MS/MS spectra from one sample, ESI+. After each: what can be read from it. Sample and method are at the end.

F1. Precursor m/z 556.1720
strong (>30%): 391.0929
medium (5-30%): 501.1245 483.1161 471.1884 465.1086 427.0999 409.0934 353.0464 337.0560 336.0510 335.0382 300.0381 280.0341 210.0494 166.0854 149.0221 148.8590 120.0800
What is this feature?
Losses from the precursor: C3H9NO2 to 465.1086. Low-mass fragments fit 166.0854 C9H12NO2+, 120.0800 C8H10N+. Possible markers: 120.0800 (phenylalanine immonium). Elutes at 5.1 min.

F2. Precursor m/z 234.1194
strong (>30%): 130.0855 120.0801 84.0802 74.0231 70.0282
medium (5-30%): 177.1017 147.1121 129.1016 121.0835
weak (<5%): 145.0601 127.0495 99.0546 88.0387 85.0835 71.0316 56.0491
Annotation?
Low-mass fragments fit 130.0855 C6H12NO2+, 129.1016 C6H13N2O+, 120.0801 C8H10N+, 84.0802 C5H10N+, 74.0231 C2H4NO2+, 70.0282 C3H4NO+. Possible markers: 120.0801 (phenylalanine immonium), 84.0802 (lysine or pipecolate immonium). Elutes at 5.2 min.

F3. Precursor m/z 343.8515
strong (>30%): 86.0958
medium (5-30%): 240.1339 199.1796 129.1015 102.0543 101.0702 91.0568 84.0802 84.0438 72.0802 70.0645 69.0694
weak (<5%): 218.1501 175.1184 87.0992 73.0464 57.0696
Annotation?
Low-mass fragments fit 129.1015 C6H13N2O+, 102.0543 C4H8NO2+, 101.0702 C4H9N2O+, 86.0958 C5H12N+, 84.0802 C5H10N+, 84.0438 C4H6NO+, 72.0802 C4H10N+, 70.0645 C4H8N+, 69.0694 C5H9+. Possible markers: 86.0958 (leucine or isoleucine immonium). Elutes at 6.2 min.

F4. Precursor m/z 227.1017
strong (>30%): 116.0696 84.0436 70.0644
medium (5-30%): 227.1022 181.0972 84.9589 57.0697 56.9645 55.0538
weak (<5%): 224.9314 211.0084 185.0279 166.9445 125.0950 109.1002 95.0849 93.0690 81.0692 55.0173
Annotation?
[M+H]+ of C10H14N2O4; a weak lead is PyroGlu-Pro, O=C1CCC(C(=O)N2CCCC2C(=O)O)N1 or something close to it. Elutes at 5.4 min.
Peaks: 55.0538 C4H7+ | 57.0697 C4H9+ | 70.0644 C4H8N+ | 81.0692 C6H9+ | 84.0436 C4H6NO+ | 116.0696 C5H10NO2+ | 227.1022 precursor
Possible structures (probability): PyroGlu-Pro, O=C1CCC(C(=O)N2CCCC2C(=O)O)N1 as [M+H]+ (0.57) | Glu-Pro, NC(CCC(=O)O)C(=O)N1CCCC1C(=O)O as [M+H-H2O]+ (0.06) | something else (0.37)

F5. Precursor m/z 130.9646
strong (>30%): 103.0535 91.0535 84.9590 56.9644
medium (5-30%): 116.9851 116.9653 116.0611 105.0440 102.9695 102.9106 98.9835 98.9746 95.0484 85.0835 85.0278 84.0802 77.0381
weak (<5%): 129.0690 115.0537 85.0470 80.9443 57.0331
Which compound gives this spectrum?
Probably not a sample metabolite as such: calcium adduct ion, CaC2H3O4+. Elutes at 5.4 min.

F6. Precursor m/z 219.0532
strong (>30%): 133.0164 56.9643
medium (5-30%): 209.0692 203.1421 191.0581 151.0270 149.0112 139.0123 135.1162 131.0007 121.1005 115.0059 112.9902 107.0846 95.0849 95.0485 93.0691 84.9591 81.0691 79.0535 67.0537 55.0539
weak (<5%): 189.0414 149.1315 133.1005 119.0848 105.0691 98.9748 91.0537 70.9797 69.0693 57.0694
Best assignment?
Losses from the precursor: CO to 191.0581. Low-mass fragments fit 95.0485 C6H7O+, 81.0691 C6H9+, 79.0535 C6H7+, 67.0537 C5H7+, 55.0539 C4H7+. Elutes at 6.0 min.

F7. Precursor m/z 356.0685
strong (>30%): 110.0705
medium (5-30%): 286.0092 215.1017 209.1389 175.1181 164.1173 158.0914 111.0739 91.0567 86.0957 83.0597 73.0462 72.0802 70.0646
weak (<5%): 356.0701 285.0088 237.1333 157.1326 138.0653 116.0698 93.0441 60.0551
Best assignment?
Formula candidates: C17H14N3O4S+, score 0.29. Low-mass fragments fit 158.0914 C6H12N3O2+, 110.0705 C5H8N3+, 86.0957 C5H12N+, 83.0597 C4H7N2+, 72.0802 C4H10N+, 70.0646 C4H8N+. Possible markers: 110.0705 (histidine immonium), 86.0957 (leucine or isoleucine immonium). Elutes at 6.2 min.

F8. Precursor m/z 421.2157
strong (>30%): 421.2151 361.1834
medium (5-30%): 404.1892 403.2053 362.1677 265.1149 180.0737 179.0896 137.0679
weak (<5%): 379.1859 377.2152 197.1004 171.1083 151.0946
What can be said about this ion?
C17H30N6NaO5+; most likely C17H30N6O5 as [M+Na]+. No structure assigned. Elutes at 6.1 min.

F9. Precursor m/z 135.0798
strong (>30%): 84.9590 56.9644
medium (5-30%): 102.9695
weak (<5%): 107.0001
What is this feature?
Tentative composition C9H11O+. A better scan would help confirm this. Some main peaks are unassigned, so the spectrum may be mixed. Elutes at 5.3 min.

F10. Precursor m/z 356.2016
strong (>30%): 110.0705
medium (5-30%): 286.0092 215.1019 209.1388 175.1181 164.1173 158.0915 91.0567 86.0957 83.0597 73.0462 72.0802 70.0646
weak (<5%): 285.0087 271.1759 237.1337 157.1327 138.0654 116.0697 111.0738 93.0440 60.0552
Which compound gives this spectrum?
Low-mass fragments fit 110.0705 C5H8N3+, 86.0957 C5H12N+, 83.0597 C4H7N2+, 72.0802 C4H10N+, 70.0646 C4H8N+. Possible markers: 110.0705 (histidine immonium), 86.0957 (leucine or isoleucine immonium). Elutes at 6.1 min.

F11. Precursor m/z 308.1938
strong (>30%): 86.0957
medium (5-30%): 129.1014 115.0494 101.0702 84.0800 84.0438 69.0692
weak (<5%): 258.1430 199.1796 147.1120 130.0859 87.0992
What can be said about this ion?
Low-mass fragments fit 129.1014 C6H13N2O+, 115.0494 C4H7N2O2+, 101.0702 C4H9N2O+, 86.0957 C5H12N+, 84.0800 C5H10N+, 84.0438 C4H6NO+, 69.0692 C5H9+. Possible markers: 86.0957 (leucine or isoleucine immonium). Elutes at 5.5 min.

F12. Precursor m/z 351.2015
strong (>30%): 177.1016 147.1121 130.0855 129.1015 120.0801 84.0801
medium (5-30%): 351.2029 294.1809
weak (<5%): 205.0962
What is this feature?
[M+H]+ of C17H26N4O4; a weak lead is glycylphenylalanyllysine, NCCCCC(NC(=O)C(Cc1ccccc1)NC(=O)CN)C(=O)O or something close to it. Elutes at 5.2 min.
Peaks: 84.0801 C5H10N+ | 120.0801 C8H10N+ | 129.1015 C6H13N2O+ | 130.0855 C6H12NO2+ | 147.1121 C6H15N2O2+ | 177.1016 C10H13N2O+ | 351.2029 precursor
Possible structures for C17H26N4O4 [M+H]+ (probability): glycylphenylalanyllysine, NCCCCC(NC(=O)C(Cc1ccccc1)NC(=O)CN)C(=O)O (0.37) | something else (0.63)

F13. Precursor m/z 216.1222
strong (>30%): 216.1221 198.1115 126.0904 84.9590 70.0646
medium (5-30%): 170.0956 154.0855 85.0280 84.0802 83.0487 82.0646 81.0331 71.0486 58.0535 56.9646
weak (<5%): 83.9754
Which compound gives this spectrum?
C10H18NO4+; most likely C10H17NO4 as [M+H]+. No structure assigned. Elutes at 5.8 min.
Peaks: 70.0646 C4H8N+ | 71.0486 C4H7O+ | 81.0331 C5H5O+ | 82.0646 C5H8N+ | 83.0487 C5H7O+ | 84.0802 C5H10N+ | 85.0280 C4H5O2+ | 126.0904 C7H12NO+ (loss of C3H6O3) | 154.0855 C8H12NO2+ (loss of C2H6O2) | 198.1115 C10H16NO3+ (loss of H2O) | 216.1221 precursor

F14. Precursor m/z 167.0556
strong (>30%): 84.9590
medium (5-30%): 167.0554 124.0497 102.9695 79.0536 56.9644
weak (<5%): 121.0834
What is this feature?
Tentative composition C6H7N4O2+. This spectrum alone may not be enough to confirm it. Some main peaks are unassigned, so the spectrum may be mixed. Elutes at 6.1 min.

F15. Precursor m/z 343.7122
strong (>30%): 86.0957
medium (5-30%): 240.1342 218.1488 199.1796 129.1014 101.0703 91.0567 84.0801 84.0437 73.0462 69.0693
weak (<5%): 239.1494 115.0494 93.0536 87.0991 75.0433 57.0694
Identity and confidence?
Low-mass fragments fit 129.1014 C6H13N2O+, 101.0703 C4H9N2O+, 86.0957 C5H12N+, 84.0801 C5H10N+, 84.0437 C4H6NO+, 69.0693 C5H9+. Possible markers: 86.0957 (leucine or isoleucine immonium), 84.0801 (lysine or pipecolate immonium). Elutes at 6.2 min.

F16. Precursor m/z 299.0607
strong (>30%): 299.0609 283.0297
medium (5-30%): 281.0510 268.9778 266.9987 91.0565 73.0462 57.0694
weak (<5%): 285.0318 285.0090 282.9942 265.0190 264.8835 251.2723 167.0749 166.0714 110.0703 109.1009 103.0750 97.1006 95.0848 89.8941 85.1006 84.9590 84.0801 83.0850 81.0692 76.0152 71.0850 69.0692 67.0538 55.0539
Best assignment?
Low-mass fragments fit 110.0703 C5H8N3+, 95.0848 C7H11+, 85.1006 C6H13+, 84.0801 C5H10N+, 83.0850 C6H11+, 81.0692 C6H9+, 71.0850 C5H11+, 69.0692 C5H9+, 67.0538 C5H7+, 57.0694 C4H9+, 55.0539 C4H7+. Elutes at 5.3 min.

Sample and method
Source: Homo sapiens
Mass spectrometer: Orbitrap Fusion Lumos
Method: C18 HSS T3, positive mode
Group: suite 3 material C
Extract: cold ethanol protein precipitation
Material: plasma (NIST RM 8231 suite)
Study: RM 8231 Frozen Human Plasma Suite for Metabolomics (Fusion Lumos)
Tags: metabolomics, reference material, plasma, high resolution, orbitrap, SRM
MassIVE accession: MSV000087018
